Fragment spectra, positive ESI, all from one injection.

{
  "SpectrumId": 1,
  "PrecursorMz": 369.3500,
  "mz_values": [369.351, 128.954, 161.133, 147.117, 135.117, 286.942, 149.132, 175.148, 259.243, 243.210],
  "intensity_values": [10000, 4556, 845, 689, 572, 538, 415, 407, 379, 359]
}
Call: Tentative composition C27H45+. This scan alone may not settle the call. Retention 74 s.

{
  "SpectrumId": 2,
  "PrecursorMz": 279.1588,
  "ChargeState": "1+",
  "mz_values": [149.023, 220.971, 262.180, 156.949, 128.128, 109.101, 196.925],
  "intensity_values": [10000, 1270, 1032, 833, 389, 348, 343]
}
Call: Likely formula C16H22O4 ([M+H]+, ion C16H23O4+). Class: Benzene and substituted derivatives. Retention 79 s.
Candidates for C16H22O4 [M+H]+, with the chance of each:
  Dibutyl phthalate, CCCCOC(=O)c1ccccc1C(=O)OCCCC, p=0.30
  Diisobutyl phthalate, CC(C)COC(=O)c1ccccc1C(=O)OCC(C)C, p=0.11
  MEHP, CCCCC(CC)COC(=O)c1ccccc1C(=O)O, p=0.08
  Octyl hydrogen phthalate, CCCCCCCCOC(=O)c1ccccc1C(=O)O, p=0.05
  something else, p=0.46
Assigned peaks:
  149.023 C8H5O3+

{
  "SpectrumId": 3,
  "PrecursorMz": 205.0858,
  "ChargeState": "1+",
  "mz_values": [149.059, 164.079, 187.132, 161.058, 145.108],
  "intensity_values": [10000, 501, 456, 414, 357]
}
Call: Tentative composition C12H13O3+. Retention 81 s.
Assigned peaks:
  149.059 C9H9O2+ (loss of C3H4O)

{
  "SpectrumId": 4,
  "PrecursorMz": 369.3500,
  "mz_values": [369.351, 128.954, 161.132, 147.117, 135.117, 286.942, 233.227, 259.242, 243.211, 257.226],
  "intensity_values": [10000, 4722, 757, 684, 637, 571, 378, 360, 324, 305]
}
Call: Tentative composition C27H45+. This scan alone may not settle the call. Retention 87 s.

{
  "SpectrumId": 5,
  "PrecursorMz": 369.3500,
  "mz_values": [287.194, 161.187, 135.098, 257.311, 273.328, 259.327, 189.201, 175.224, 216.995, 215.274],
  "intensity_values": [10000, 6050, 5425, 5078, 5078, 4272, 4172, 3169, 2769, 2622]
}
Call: Tentative composition C27H45+. This scan alone may not settle the call. Some main peaks are unassigned, so the spectrum may be mixed. Retention 88 s.

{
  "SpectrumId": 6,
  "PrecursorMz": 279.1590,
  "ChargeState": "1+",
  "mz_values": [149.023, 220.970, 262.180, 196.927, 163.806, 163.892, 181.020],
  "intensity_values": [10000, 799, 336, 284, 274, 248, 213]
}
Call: Likely formula C16H22O4 ([M+H]+, ion C16H23O4+). Class: Benzene and substituted derivatives. Retention 91 s.
Candidates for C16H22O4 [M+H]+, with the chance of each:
  Dibutyl phthalate, CCCCOC(=O)c1ccccc1C(=O)OCCCC, p=0.30
  Diisobutyl phthalate, CC(C)COC(=O)c1ccccc1C(=O)OCC(C)C, p=0.11
  MEHP, CCCCC(CC)COC(=O)c1ccccc1C(=O)O, p=0.08
  Octyl hydrogen phthalate, CCCCCCCCOC(=O)c1ccccc1C(=O)O, p=0.05
  something else, p=0.46
Assigned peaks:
  149.023 C8H5O3+

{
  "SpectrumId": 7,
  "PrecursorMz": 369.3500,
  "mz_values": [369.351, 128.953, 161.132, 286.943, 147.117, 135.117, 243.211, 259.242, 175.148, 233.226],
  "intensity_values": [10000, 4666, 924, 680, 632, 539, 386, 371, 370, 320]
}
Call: Tentative composition C27H45+. This scan alone may not settle the call. Retention 97 s.

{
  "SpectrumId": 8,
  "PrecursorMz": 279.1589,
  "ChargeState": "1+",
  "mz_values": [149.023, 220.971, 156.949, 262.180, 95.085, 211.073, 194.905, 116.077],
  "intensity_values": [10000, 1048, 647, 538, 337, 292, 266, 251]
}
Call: Likely formula C16H22O4 ([M+H]+, ion C16H23O4+). Class: Benzene and substituted derivatives. Retention 104 s.
Candidates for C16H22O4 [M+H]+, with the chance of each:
  Dibutyl phthalate, CCCCOC(=O)c1ccccc1C(=O)OCCCC, p=0.30
  Diisobutyl phthalate, CC(C)COC(=O)c1ccccc1C(=O)OCC(C)C, p=0.11
  MEHP, CCCCC(CC)COC(=O)c1ccccc1C(=O)O, p=0.08
  Octyl hydrogen phthalate, CCCCCCCCOC(=O)c1ccccc1C(=O)O, p=0.05
  something else, p=0.46
Assigned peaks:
  149.023 C8H5O3+

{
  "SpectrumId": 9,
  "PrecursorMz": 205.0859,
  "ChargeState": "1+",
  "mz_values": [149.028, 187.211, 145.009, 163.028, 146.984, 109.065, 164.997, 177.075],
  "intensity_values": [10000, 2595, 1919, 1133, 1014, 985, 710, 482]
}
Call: Tentative composition C12H13O3+. This scan alone may not settle the call. Some main peaks are unassigned, so the spectrum may be mixed. Retention 106 s.

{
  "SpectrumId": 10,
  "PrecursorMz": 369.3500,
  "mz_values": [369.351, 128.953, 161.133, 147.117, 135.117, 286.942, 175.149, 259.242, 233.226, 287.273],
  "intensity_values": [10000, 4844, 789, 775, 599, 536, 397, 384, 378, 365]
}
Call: Tentative composition C27H45+. This scan alone may not settle the call. Retention 113 s.

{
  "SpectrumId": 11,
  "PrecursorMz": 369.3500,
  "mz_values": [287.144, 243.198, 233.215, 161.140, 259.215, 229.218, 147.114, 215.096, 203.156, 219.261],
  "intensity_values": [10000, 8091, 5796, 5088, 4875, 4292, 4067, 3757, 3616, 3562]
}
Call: Tentative composition C27H45+. This scan alone may not settle the call. Some main peaks are unassigned, so the spectrum may be mixed. Retention 114 s.

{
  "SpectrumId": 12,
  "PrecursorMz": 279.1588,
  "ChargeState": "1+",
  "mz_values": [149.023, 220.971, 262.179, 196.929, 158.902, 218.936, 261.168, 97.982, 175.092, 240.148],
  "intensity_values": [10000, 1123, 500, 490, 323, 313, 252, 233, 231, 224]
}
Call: Likely formula C16H22O4 ([M+H]+, ion C16H23O4+). Class: Benzene and substituted derivatives. Retention 117 s.
Candidates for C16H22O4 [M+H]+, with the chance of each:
  Dibutyl phthalate, CCCCOC(=O)c1ccccc1C(=O)OCCCC, p=0.30
  Diisobutyl phthalate, CC(C)COC(=O)c1ccccc1C(=O)OCC(C)C, p=0.11
  MEHP, CCCCC(CC)COC(=O)c1ccccc1C(=O)O, p=0.08
  Octyl hydrogen phthalate, CCCCCCCCOC(=O)c1ccccc1C(=O)O, p=0.05
  something else, p=0.46
Assigned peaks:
  149.023 C8H5O3+

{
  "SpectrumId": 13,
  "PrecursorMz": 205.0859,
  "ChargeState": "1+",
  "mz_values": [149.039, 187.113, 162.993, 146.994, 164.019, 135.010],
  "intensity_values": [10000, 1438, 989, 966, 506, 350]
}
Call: Likely formula C12H12O3 ([M+H]+, ion C12H13O3+). Retention 119 s.

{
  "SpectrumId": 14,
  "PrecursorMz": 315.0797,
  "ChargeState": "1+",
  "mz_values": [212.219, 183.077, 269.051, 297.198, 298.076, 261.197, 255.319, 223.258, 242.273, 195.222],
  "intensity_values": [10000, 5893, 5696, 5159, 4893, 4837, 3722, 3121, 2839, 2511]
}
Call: Tentative composition C10H16N2NaO8+. This ion alone may not settle the call. Retention 130 s.

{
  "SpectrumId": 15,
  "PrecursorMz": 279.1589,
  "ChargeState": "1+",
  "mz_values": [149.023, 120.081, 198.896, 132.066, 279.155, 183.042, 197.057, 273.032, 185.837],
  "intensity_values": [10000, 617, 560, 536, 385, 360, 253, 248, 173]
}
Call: Likely formula C16H22O4 ([M+H]+, ion C16H23O4+). Class: Benzene and substituted derivatives. This scan alone may not settle the call. Retention 135 s.
Candidates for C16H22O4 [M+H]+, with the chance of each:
  Dibutyl phthalate, CCCCOC(=O)c1ccccc1C(=O)OCCCC, p=0.30
  Diisobutyl phthalate, CC(C)COC(=O)c1ccccc1C(=O)OCC(C)C, p=0.10
  MEHP, CCCCC(CC)COC(=O)c1ccccc1C(=O)O, p=0.07
  Octyl hydrogen phthalate, CCCCCCCCOC(=O)c1ccccc1C(=O)O, p=0.05
  something else, p=0.48
Assigned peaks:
  149.023 C8H5O3+

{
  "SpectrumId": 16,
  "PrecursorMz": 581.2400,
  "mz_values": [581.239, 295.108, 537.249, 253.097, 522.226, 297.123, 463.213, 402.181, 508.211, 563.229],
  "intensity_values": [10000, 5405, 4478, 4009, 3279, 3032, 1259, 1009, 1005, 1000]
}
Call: Likely formula C33H32N4O6 ([M+H]+, ion C33H33N4O6+). Class: Tetrapyrroles and derivatives. Retention 144 s.
Assigned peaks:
  581.239 C33H33N4O6+ precursor
  563.229 C33H31N4O5+ (loss of H2O)
  537.249 C32H33N4O4+ (loss of CO2)
  508.211 C32H30NO5+ (loss of CH3N3O)
  402.181 C24H24N3O3+
  297.123 C17H17N2O3+
  295.108 C17H15N2O3+
  253.097 C15H13N2O2+

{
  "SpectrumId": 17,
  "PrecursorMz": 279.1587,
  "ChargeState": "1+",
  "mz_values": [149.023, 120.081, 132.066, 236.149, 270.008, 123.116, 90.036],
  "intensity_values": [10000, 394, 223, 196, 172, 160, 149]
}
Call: Likely formula C16H22O4 ([M+H]+, ion C16H23O4+). Class: Benzene and substituted derivatives. Retention 147 s.
Candidates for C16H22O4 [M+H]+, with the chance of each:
  Dibutyl phthalate, CCCCOC(=O)c1ccccc1C(=O)OCCCC, p=0.30
  Diisobutyl phthalate, CC(C)COC(=O)c1ccccc1C(=O)OCC(C)C, p=0.06
  something else, p=0.64
Assigned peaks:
  149.023 C8H5O3+

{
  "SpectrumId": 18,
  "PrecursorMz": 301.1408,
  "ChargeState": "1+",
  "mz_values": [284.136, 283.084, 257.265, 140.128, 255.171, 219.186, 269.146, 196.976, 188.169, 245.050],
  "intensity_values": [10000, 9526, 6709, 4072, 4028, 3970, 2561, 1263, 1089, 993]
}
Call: The ion is C16H22NaO4+. This ion alone may not settle the call. Some main peaks are unassigned, so the spectrum may be mixed. Retention 151 s.

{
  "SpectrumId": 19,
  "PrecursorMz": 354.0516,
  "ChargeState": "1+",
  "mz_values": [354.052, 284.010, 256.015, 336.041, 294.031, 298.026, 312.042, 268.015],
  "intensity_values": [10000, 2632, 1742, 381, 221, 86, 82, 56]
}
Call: Mass differences fit H2O to 336.041. Candidate ion formulas, none certain: C19H13ClNO4+ (score 0.40, explains 100%). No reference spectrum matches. Retention 175 s.

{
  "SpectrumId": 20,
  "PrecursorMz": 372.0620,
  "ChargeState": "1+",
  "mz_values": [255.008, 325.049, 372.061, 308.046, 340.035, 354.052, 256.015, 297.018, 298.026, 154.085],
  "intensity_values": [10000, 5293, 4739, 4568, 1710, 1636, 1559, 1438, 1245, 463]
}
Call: Mass differences fit H2O to 354.052, CH2O2 + H2O to 308.046. Candidate ion formulas, none certain: C15H15N3NaO5S+ (score 0.11, explains 94%); C11H19ClN3O7S+ (score 0.10, explains 96%). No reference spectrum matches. Retention 175 s.

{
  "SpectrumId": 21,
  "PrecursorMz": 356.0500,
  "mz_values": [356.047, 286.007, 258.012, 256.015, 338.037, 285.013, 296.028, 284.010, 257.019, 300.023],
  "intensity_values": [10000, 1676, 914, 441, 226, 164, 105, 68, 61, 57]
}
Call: Candidate ion formulas, none certain: C16H13ClF2NO4+ (score 0.35, explains 81%). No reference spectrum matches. Retention 176 s.

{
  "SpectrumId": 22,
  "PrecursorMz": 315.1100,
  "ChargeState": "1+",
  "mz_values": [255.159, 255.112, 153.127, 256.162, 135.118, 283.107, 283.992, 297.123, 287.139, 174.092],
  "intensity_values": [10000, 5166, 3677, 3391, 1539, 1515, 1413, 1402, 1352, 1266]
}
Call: Mass differences fit C2H8NO4P to 174.092. By mass alone: 153.127 C10H17O+. Formula: undetermined. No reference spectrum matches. Retention 179 s.

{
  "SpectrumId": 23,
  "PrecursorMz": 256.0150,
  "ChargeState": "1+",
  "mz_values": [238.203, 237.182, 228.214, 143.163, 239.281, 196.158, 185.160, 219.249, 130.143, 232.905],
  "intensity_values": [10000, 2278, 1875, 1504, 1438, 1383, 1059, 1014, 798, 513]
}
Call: Tentative composition C9H8Cl2N5+. Some main peaks are unassigned, so the spectrum may be mixed. Retention 182 s.

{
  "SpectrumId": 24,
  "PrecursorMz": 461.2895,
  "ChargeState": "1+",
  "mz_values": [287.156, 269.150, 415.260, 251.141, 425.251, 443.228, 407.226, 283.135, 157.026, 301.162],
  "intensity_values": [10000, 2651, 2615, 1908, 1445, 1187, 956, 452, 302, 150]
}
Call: The ion is C27H41O6+. This scan alone may not settle the call. Some main peaks are unassigned, so the spectrum may be mixed. Retention 183 s.

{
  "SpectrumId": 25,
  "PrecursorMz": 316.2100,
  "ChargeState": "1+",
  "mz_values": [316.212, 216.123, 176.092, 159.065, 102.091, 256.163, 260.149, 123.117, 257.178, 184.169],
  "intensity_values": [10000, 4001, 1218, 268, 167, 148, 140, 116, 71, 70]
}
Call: Tentatively COC(=O)CCC(=O)OCCN1C(C)(C)CC(O)CC1(C)C (C16H29NO5, [M+H]+). Retention 189 s.
Candidates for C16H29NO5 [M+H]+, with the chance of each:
  COC(=O)CCC(=O)OCCN1C(C)(C)CC(O)CC1(C)C, p=0.64
  C=C(CC(=O)OC)OOCCN1C(C)(C)CC(O)CC1(C)C, p=0.06
  COC(=O)CCC(=O)OCCN1C(C)(C)CCC(O)C1(C)C, p=0.03
  something else, p=0.27
Assigned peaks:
  316.212 C16H30NO5+ precursor
  216.123 C10H18NO4+
  176.092 C7H14NO4+
  159.065 C7H11O4+
  102.091 C5H12NO+

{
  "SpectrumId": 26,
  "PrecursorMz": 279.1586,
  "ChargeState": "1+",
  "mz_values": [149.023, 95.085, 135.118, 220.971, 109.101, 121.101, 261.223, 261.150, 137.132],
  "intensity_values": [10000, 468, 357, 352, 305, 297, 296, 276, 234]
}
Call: Tentatively Dibutyl phthalate, CCCCOC(=O)c1ccccc1C(=O)OCCCC or a related isomer (C16H22O4, [M+H]+). Class: Benzene and substituted derivatives. Retention 197 s.
Candidates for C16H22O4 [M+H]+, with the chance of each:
  Dibutyl phthalate, CCCCOC(=O)c1ccccc1C(=O)OCCCC, p=0.51
  Diisobutyl phthalate, CC(C)COC(=O)c1ccccc1C(=O)OCC(C)C, p=0.07
  MEHP, CCCCC(CC)COC(=O)c1ccccc1C(=O)O, p=0.05
  something else, p=0.37
Assigned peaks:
  149.023 C8H5O3+
  95.085 C7H11+

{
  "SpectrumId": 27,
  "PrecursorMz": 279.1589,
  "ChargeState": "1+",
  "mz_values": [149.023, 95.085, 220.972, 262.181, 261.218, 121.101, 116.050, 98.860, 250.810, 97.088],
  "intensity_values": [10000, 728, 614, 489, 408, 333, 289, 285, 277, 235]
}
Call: Likely formula C16H22O4 ([M+H]+, ion C16H23O4+). Class: Benzene and substituted derivatives. Retention 205 s.
Candidates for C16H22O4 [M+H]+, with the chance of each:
  Dibutyl phthalate, CCCCOC(=O)c1ccccc1C(=O)OCCCC, p=0.30
  Diisobutyl phthalate, CC(C)COC(=O)c1ccccc1C(=O)OCC(C)C, p=0.11
  MEHP, CCCCC(CC)COC(=O)c1ccccc1C(=O)O, p=0.07
  Octyl hydrogen phthalate, CCCCCCCCOC(=O)c1ccccc1C(=O)O, p=0.05
  something else, p=0.47
Assigned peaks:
  149.023 C8H5O3+
  95.085 C7H11+

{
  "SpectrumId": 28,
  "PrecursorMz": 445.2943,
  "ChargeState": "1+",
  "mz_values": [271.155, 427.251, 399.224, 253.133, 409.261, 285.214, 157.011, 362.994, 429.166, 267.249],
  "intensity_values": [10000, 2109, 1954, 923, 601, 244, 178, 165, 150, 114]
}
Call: The ion is C27H41O5+. Class: Steroids and steroid derivatives. This scan alone may not settle the call. Retention 210 s.
Assigned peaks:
  271.155 C14H23O5+

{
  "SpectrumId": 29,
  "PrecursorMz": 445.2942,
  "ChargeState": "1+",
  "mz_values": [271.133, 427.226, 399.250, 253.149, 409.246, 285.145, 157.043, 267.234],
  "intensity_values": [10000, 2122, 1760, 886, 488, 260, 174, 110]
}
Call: Likely formula C27H40O5 ([M+H]+, ion C27H41O5+). Class: Steroids and steroid derivatives. This scan alone may not settle the call. Retention 218 s.
Assigned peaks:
  271.133 C17H19O3+

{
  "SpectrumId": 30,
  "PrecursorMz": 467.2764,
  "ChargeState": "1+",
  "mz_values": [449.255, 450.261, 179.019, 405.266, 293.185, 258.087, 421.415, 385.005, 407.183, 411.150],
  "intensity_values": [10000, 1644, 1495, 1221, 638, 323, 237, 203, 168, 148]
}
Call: The ion is C27H40NaO5+. This ion alone may not settle the call. Some main peaks are unassigned, so the spectrum may be mixed. Retention 220 s.

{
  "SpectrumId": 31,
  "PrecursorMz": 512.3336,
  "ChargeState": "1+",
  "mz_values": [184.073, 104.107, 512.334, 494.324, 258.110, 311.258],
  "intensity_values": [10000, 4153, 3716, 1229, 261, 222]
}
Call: Tentatively the lipid LPC 16:0;O (C24H50NO8P, [M+H]+). Retention 222 s.
Assigned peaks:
  512.334 C24H51NO8P+ precursor
  494.324 C24H49NO7P+ (loss of H2O)
  184.073 C5H15NO4P+
  104.107 C5H14NO+

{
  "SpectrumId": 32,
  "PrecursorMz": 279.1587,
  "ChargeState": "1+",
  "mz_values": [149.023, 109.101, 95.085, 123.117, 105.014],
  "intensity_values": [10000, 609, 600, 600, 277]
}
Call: Tentatively Dibutyl phthalate, CCCCOC(=O)c1ccccc1C(=O)OCCCC or a related isomer (C16H22O4, [M+H]+). Class: Benzene and substituted derivatives. Retention 229 s.
Candidates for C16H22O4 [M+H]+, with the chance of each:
  Dibutyl phthalate, CCCCOC(=O)c1ccccc1C(=O)OCCCC, p=0.52
  Diisobutyl phthalate, CC(C)COC(=O)c1ccccc1C(=O)OCC(C)C, p=0.07
  MEHP, CCCCC(CC)COC(=O)c1ccccc1C(=O)O, p=0.05
  something else, p=0.36
Assigned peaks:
  149.023 C8H5O3+
  123.117 C9H15+
  109.101 C8H13+
  95.085 C7H11+

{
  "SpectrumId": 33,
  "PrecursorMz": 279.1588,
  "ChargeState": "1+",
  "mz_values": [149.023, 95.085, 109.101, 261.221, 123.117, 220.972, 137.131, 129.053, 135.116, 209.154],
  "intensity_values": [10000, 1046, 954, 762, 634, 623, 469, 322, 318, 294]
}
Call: Tentatively Dibutyl phthalate, CCCCOC(=O)c1ccccc1C(=O)OCCCC or a related isomer (C16H22O4, [M+H]+). Class: Benzene and substituted derivatives. Retention 237 s.
Candidates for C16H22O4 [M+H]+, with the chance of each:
  Dibutyl phthalate, CCCCOC(=O)c1ccccc1C(=O)OCCCC, p=0.50
  Diisobutyl phthalate, CC(C)COC(=O)c1ccccc1C(=O)OCC(C)C, p=0.07
  MEHP, CCCCC(CC)COC(=O)c1ccccc1C(=O)O, p=0.05
  something else, p=0.38
Assigned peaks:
  149.023 C8H5O3+
  137.131 C10H17+
  123.117 C9H15+
  109.101 C8H13+
  95.085 C7H11+

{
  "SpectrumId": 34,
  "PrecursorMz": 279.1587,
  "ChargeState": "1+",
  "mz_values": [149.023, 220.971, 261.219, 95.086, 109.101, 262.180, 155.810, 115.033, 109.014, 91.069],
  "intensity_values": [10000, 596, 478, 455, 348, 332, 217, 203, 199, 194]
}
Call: Likely formula C16H22O4 ([M+H]+, ion C16H23O4+). Class: Benzene and substituted derivatives. Retention 250 s.
Candidates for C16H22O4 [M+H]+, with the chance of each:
  Dibutyl phthalate, CCCCOC(=O)c1ccccc1C(=O)OCCCC, p=0.30
  Diisobutyl phthalate, CC(C)COC(=O)c1ccccc1C(=O)OCC(C)C, p=0.11
  MEHP, CCCCC(CC)COC(=O)c1ccccc1C(=O)O, p=0.08
  Octyl hydrogen phthalate, CCCCCCCCOC(=O)c1ccccc1C(=O)O, p=0.05
  something else, p=0.46
Assigned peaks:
  149.023 C8H5O3+
  95.086 C7H11+

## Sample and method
Source: Homo sapiens
MS platform: LTQ Velos ETD
This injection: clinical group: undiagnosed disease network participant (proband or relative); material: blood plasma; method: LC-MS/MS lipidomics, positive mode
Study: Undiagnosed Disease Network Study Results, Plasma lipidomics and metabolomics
